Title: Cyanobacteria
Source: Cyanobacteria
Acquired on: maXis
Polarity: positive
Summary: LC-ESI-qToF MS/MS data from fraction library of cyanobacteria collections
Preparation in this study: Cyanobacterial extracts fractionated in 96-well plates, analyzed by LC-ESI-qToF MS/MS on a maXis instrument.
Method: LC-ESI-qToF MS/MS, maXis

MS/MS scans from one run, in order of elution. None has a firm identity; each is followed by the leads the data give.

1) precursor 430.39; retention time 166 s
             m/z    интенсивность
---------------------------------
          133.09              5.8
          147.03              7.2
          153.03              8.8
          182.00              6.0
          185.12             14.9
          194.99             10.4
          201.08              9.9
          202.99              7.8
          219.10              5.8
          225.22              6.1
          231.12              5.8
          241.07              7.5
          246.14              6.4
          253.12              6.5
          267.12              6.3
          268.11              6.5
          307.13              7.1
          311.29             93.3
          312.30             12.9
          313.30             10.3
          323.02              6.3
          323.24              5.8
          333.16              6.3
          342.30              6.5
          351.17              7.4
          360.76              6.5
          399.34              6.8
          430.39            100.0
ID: Tentative composition C25H52NO4+.

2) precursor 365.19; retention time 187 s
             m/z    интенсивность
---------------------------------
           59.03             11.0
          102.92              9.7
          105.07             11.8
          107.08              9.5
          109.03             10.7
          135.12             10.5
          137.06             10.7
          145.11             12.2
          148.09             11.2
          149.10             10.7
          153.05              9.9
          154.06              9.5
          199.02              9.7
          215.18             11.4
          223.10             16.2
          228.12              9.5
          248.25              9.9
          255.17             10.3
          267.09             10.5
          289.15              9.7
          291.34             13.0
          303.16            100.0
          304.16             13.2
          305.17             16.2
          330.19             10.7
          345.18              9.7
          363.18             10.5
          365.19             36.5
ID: Tentative composition C18H30NaO6+. This scan alone may not settle the call.

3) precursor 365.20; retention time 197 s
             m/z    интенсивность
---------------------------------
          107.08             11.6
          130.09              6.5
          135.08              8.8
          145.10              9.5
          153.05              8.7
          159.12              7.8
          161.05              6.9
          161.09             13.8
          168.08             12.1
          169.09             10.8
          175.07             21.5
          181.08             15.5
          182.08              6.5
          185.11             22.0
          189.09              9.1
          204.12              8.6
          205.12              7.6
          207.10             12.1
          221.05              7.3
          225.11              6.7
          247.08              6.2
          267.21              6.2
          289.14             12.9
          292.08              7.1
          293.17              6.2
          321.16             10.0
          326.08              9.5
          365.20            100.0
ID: Ion C18H30NaO6+, likely [M+Na]+ of C18H30O6; structure open. This scan alone may not settle the call.

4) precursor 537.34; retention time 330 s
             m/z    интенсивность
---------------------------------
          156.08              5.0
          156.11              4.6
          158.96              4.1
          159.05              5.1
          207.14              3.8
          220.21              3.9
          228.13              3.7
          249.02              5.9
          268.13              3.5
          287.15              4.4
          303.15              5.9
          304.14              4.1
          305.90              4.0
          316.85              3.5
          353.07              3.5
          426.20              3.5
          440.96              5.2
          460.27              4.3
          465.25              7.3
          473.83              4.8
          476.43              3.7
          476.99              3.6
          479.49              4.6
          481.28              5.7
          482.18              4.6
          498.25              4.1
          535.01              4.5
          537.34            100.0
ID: Tentative composition C28H50NaO8+. This scan alone may not settle the call.

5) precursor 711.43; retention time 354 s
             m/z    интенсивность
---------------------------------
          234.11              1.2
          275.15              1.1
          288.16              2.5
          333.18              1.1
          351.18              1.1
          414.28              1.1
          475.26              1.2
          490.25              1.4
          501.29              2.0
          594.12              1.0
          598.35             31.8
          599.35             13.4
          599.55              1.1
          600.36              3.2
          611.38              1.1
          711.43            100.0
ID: Ion C37H60N4NaO8+, likely [M+Na]+ of C37H60N4O8; structure open. This scan alone may not settle the call.
Possible structures for C37H60N4O8 [M+Na]+ (probability): 0.27 Veraguamide C, C#CCCCC1OC(=O)C(C(C)C)N(C)C(=O)C2CCCN2C(=O)C(C(C)CC)OC(=O)C(C(C)C)N(C)C(=O)C(C(C)C)NC(=O)C1C; 0.73 not listed

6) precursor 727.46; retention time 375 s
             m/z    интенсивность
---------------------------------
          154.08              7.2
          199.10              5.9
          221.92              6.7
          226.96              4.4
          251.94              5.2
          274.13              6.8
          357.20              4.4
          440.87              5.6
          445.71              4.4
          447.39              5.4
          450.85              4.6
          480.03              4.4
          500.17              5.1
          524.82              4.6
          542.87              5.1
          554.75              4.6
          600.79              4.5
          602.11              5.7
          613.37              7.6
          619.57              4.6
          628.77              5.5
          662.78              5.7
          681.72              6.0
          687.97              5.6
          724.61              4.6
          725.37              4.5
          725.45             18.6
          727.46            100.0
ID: Tentative composition C38H62N4NaO8+. What was isolated is the M+2 isotope of that ion.

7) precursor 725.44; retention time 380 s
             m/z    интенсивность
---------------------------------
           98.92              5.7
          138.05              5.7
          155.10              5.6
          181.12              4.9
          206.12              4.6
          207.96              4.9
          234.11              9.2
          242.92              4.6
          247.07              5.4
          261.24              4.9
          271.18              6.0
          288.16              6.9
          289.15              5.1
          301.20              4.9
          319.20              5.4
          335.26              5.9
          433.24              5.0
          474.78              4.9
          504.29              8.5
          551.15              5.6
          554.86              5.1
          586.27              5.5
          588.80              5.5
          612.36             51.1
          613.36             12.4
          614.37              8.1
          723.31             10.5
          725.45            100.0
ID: Ion C38H62N4NaO8+, likely [M+Na]+ of C38H62N4O8; structure open. Likely class: Peptidomimetics. This scan alone may not settle the call.
Possible structures for C38H62N4O8 [M+Na]+ (probability): 0.06 C#CCCCC1OC(=O)C(C(C)C)N(C)C(=O)C2CCCN2C(=O)C(C(C)CC)OC(=O)C(C(C)CC)N(C)C(=O)C(C(C)C)NC(=O)C1C (in silico); 0.05 C#CCCCCC1OC(=O)C(C(C)C)N(C)C(=O)C2CCCN2C(=O)C(C(C)CC)OC(=O)C(C(C)C)N(C)C(=O)C(C(C)C)NC(=O)C1C (in silico); 0.89 not listed

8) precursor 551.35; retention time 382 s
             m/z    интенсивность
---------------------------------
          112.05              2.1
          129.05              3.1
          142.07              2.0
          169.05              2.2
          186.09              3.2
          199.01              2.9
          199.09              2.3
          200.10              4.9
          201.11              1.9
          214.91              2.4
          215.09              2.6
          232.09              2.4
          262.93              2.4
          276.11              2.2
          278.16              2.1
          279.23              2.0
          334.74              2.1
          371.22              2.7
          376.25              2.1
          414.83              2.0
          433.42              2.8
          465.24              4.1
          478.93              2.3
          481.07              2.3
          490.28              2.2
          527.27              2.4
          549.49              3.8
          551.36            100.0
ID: Tentative composition C29H52NaO8+. This ion alone may not settle the call.

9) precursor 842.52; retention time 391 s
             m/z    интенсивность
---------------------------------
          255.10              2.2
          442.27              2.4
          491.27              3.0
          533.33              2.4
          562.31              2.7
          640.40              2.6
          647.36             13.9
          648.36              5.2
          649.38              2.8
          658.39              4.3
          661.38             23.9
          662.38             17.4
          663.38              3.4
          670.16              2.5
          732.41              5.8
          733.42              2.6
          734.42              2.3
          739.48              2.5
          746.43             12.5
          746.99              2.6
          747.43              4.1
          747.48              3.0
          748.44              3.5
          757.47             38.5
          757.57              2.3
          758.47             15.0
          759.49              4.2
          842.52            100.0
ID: Tentatively CCC=C(C)C1OC(=O)C(C)N(C)C(=O)C(C(C)C)NC(=O)CN(C)C(=O)C(CC(C)C)N(C)C(=O)C(C(C)C)NC(=O)C(C(C)C)OC(=O)C(C)=CCC(O)C1C or a related isomer (C43H73N5O10, [M+Na]+). Likely class: Peptidomimetics.
Possible structures for C43H73N5O10 [M+Na]+ (probability): 0.24 CCC=C(C)C1OC(=O)C(C)N(C)C(=O)C(C(C)C)NC(=O)CN(C)C(=O)C(CC(C)C)N(C)C(=O)C(C(C)C)NC(=O)C(C(C)C)OC(=O)C(C)=CCC(O)C1C; 0.24 Aurilide C, CCC=C(C)C1OC(=O)C(C)N(C)C(=O)C(C(C)C)N=C(O)CN(C)C(=O)C(C(C)CC)N(C)C(=O)C(C(C)C)N=C(O)C(C(C)C)OC(=O)C(C)=CCC(O)C1C; 0.52 not listed

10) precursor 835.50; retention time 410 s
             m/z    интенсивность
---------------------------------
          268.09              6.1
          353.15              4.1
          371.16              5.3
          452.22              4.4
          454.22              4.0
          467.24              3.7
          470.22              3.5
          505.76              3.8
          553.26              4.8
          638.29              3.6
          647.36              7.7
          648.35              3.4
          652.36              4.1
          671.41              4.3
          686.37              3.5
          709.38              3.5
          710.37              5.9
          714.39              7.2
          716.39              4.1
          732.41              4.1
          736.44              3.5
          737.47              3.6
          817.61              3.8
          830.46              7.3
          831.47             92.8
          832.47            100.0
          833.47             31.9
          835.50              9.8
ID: Tentative composition C42H72N2NaO13+. This ion alone may not settle the call.

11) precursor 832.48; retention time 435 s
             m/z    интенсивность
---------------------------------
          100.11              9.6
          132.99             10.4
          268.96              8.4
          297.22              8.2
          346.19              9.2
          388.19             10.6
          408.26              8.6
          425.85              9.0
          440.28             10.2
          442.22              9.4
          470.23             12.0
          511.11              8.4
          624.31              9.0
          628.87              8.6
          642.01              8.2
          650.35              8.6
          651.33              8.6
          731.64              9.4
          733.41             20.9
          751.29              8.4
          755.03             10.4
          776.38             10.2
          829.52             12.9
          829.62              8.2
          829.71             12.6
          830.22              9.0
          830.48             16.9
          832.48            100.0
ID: Tentative composition C44H67N5NaO9+. This scan alone may not settle the call.
Possible structures for C44H67N5O9 [M+Na]+ (probability): 0.24 Pitipeptolide B, C=CCCCC1OC(=O)CNC(=O)C(C(C)CC)NC(=O)C2CCCN2C(=O)C(C(C)CC)OC(=O)C(Cc2ccccc2)N(C)C(=O)C(C(C)C)NC(=O)C1(C)C; 0.76 not listed

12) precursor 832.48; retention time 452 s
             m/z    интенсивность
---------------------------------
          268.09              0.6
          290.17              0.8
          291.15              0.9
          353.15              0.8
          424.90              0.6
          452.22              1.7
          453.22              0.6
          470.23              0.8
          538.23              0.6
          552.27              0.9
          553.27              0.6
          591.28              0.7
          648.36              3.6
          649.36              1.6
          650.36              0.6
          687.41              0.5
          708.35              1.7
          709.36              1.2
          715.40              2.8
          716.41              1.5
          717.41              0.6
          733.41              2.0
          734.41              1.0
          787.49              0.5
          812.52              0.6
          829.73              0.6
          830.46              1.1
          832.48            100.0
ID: Tentative composition C44H67N5NaO9+. This scan alone may not settle the call.
Possible structures for C44H67N5O9 [M+Na]+ (probability): 0.24 Pitipeptolide B, C=CCCCC1OC(=O)CNC(=O)C(C(C)CC)NC(=O)C2CCCN2C(=O)C(C(C)CC)OC(=O)C(Cc2ccccc2)N(C)C(=O)C(C(C)C)NC(=O)C1(C)C; 0.76 not listed

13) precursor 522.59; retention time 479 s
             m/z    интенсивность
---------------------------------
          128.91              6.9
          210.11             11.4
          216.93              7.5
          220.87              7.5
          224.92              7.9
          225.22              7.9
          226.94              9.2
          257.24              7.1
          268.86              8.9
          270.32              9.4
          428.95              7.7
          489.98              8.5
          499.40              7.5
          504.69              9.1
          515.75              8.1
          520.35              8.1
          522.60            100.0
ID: Tentative composition C36H76N+. This scan alone may not settle the call.

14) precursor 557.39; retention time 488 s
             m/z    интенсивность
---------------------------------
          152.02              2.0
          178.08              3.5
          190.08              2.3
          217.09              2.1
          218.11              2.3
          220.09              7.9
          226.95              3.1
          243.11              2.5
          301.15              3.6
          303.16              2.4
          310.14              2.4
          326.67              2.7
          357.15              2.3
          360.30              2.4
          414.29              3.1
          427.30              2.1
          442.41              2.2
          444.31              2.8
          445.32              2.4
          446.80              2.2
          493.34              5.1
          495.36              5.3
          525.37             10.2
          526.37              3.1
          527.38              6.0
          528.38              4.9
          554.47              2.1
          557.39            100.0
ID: Ion C31H54N2NaO5+, likely [M+Na]+ of C31H54N2O5; structure open. This scan alone may not settle the call.
Possible structures for C31H54N2O5 [M+Na]+ (probability): 0.22 CCCCCCCCCC(C)=CC(CC=CCCC(=O)N(C)C(COC)C(=O)N1CCCC1C(C)=O)OC; 0.78 not listed

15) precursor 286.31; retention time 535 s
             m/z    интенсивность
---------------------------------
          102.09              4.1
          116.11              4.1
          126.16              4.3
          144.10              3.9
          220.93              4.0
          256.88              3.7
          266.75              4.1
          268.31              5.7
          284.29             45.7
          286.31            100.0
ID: Tentative composition C18H40NO+. This scan alone may not settle the call.

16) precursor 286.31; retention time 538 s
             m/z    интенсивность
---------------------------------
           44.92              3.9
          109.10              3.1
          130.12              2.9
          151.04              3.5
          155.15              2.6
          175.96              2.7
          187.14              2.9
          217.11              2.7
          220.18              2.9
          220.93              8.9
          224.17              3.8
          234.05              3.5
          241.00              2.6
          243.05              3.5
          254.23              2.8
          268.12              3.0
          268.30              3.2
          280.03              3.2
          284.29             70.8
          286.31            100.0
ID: Tentative composition C18H40NO+. This scan alone may not settle the call.

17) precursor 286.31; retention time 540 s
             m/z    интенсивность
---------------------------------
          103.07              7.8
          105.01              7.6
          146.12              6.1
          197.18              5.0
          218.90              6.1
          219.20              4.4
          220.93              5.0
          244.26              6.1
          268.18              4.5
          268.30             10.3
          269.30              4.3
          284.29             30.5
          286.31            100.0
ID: Tentative composition C18H40NO+.

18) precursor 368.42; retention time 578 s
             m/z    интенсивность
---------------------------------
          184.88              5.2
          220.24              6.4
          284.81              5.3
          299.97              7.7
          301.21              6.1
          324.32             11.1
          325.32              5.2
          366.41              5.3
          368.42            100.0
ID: Tentative composition C25H54N+.

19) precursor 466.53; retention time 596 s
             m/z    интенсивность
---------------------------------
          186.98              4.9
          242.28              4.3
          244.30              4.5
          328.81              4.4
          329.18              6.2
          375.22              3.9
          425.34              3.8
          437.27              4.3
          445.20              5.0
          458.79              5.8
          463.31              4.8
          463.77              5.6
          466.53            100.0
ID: Tentative composition C32H68N+. This scan alone may not settle the call.
